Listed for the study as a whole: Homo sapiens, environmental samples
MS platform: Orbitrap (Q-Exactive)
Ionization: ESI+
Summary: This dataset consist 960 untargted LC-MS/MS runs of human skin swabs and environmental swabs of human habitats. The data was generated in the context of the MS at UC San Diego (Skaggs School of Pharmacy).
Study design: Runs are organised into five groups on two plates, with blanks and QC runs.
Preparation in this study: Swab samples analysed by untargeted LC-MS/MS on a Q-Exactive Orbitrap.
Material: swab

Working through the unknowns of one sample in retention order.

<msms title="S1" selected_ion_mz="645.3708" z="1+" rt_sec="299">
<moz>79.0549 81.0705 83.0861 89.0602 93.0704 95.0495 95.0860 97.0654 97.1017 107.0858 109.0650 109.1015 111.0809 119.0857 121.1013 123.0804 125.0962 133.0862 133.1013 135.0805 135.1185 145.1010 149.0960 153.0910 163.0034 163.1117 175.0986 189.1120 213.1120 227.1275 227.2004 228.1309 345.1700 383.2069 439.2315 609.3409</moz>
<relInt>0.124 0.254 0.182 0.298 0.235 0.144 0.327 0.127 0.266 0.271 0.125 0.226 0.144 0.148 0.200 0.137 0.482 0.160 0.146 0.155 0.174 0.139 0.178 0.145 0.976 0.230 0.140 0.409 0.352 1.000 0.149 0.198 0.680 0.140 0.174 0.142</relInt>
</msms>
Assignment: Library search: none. Formula: undetermined. Small ions: 163.1117 C11H15O+, 149.0960 C10H13O+, 145.1010 C11H13+, 135.0805 C9H11O+, 133.1013 C10H13+, 133.0862 C6H13O3+, 125.0962 C8H13O+, 123.0804 C8H11O+, 121.1013 C9H13+, 119.0857 C9H11+, 111.0809 C7H11O+, 109.1015 C8H13+, 109.0650 C7H9O+, 107.0858 C8H11+, 97.1017 C7H13+, 97.0654 C6H9O+, 95.0860 C7H11+, 95.0495 C6H7O+, 93.0704 C7H9+, 89.0602 C4H9O2+, 83.0861 C6H11+, 81.0705 C6H9+, 79.0549 C6H7+. Possible markers: 133.0862 (polyethylene glycol unit), 89.0602 (polyethylene glycol unit).

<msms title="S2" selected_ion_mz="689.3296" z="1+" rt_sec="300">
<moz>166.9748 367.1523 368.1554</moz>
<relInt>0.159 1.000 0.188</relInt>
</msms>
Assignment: Ion formula probably C40H49O10+. Another ion of the same compound would help confirm this.

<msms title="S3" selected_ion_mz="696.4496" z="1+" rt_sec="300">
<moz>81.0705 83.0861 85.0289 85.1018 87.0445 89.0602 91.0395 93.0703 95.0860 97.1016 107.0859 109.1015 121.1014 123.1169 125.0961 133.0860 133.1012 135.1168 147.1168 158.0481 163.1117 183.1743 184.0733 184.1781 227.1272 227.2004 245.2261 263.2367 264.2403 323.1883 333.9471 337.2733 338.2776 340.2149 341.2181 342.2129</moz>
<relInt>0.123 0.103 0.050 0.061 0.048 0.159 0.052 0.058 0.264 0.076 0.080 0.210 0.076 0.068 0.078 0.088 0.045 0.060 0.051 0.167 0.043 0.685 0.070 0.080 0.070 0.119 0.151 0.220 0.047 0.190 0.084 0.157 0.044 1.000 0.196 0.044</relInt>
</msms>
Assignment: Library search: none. Formula: undetermined. Small ions: 147.1168 C11H15+, 135.1168 C10H15+, 133.0860 C6H13O3+, 125.0961 C8H13O+, 123.1169 C9H15+, 121.1014 C9H13+, 109.1015 C8H13+, 107.0859 C8H11+, 97.1016 C7H13+, 95.0860 C7H11+, 93.0703 C7H9+, 91.0395 C3H7O3+, 89.0602 C4H9O2+, 85.1018 C6H13+, 83.0861 C6H11+, 81.0705 C6H9+. Possible markers: 89.0602 (polyethylene glycol unit).

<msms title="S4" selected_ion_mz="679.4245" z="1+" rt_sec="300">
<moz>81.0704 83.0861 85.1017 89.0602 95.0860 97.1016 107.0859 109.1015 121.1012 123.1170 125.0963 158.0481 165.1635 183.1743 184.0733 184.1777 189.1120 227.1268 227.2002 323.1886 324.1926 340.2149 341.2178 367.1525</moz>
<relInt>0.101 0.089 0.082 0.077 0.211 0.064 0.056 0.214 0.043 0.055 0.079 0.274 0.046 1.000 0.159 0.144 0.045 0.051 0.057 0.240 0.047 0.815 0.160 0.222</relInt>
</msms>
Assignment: The ion at 340.2149 would be the monomer if this is a proton-bound dimer. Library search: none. Formula: undetermined. Small ions: 125.0963 C8H13O+, 123.1170 C9H15+, 109.1015 C8H13+, 107.0859 C8H11+, 97.1016 C7H13+, 95.0860 C7H11+, 89.0602 C4H9O2+, 85.1017 C6H13+, 83.0861 C6H11+, 81.0704 C6H9+.

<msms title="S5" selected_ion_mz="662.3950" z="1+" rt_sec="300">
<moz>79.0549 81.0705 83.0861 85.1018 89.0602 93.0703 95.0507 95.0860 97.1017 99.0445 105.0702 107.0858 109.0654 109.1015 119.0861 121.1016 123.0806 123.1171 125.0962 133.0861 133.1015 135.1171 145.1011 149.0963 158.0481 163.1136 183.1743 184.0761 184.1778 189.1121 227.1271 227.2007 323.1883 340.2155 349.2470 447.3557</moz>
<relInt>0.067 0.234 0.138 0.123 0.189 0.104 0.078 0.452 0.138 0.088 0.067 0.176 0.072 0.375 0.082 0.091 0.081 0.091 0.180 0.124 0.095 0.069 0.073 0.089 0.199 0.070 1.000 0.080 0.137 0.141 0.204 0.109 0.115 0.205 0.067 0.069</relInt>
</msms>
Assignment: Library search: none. Formula: undetermined. Small ions: 149.0963 C10H13O+, 145.1011 C11H13+, 135.1171 C10H15+, 133.1015 C10H13+, 133.0861 C6H13O3+, 125.0962 C8H13O+, 123.1171 C9H15+, 123.0806 C8H11O+, 121.1016 C9H13+, 119.0861 C9H11+, 109.1015 C8H13+, 109.0654 C7H9O+, 107.0858 C8H11+, 105.0702 C8H9+, 99.0445 C5H7O2+, 97.1017 C7H13+, 95.0860 C7H11+, 93.0703 C7H9+, 89.0602 C4H9O2+, 85.1018 C6H13+, 83.0861 C6H11+, 81.0705 C6H9+, 79.0549 C6H7+. Possible markers: 89.0602 (polyethylene glycol unit).

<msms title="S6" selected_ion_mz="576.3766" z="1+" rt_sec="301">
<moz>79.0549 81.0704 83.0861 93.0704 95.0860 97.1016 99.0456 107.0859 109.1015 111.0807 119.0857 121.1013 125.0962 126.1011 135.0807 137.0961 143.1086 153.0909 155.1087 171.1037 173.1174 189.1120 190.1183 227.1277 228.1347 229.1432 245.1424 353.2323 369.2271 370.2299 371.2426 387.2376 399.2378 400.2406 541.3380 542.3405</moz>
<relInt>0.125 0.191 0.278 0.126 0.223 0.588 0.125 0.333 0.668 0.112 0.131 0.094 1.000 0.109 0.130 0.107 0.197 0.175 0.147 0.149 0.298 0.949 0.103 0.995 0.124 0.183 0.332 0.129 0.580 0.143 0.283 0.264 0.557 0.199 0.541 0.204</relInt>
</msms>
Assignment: Ion formula probably C29H54NO10+.
Assigned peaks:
- 79.0549 = C6H7+
- 81.0704 = C6H9+
- 83.0861 = C6H11+
- 93.0704 = C7H9+
- 95.0860 = C7H11+
- 97.1016 = C7H13+
- 107.0859 = C8H11+
- 109.1015 = C8H13+
- 111.0807 = C7H11O+
- 119.0857 = C9H11+
- 121.1013 = C9H13+
- 125.0962 = C8H13O+
- 135.0807 = C9H11O+
- 137.0961 = C9H13O+
- 153.0909 = C9H13O2+
- 171.1037 = C12H13N+•
- 173.1174 = C9H17O3+
- 189.1120 = C9H17O4+
- 227.1277 = C12H19O4+
- 229.1432 = C12H21O4+
- 353.2323 = C20H33O5+
- 369.2271 = C20H33O6+
- 371.2426 = C20H35O6+
- 387.2376 = C20H35O7+
- 399.2378 = C21H35O7+
- 541.3380 = C29H49O9+ (loss of H2O + NH3)

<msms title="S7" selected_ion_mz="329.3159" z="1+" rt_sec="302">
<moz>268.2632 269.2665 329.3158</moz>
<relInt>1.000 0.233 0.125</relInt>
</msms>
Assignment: Likely N,N-dimethyl-3-(tetradecanoylamino)propan-1-amine oxide, CCCCCCCCCCCCCC(=O)NCCC[N+](C)(C)[O-] or a close isomer (C19H40N2O2, [M+H]+).
Chance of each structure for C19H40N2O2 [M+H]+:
- N,N-dimethyl-3-(tetradecanoylamino)propan-1-amine oxide, CCCCCCCCCCCCCC(=O)NCCC[N+](C)(C)[O-] 72%
- other 28%
Assigned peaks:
- 268.2632 = C17H34NO+ (loss of C2H7NO)
- 329.3158 = C19H41N2O2+ (precursor)

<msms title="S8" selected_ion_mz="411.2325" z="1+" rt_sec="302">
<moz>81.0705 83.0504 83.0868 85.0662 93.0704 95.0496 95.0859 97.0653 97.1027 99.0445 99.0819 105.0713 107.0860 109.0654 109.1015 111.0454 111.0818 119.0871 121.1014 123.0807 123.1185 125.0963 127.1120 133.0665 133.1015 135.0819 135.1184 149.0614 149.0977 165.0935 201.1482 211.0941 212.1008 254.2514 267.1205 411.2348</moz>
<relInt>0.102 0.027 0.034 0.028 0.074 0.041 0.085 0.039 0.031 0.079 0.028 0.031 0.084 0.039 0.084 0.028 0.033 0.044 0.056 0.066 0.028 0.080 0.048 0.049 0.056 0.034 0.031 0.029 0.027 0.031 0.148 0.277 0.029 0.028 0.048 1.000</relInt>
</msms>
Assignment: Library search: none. Formula: undetermined. Small ions: 133.1015 C10H13+, 127.1120 C8H15O+, 125.0963 C8H13O+, 123.0807 C8H11O+, 121.1014 C9H13+, 109.1015 C8H13+, 109.0654 C7H9O+, 107.0860 C8H11+, 99.0445 C5H7O2+, 97.0653 C6H9O+, 95.0859 C7H11+, 95.0496 C6H7O+, 93.0704 C7H9+, 81.0705 C6H9+.
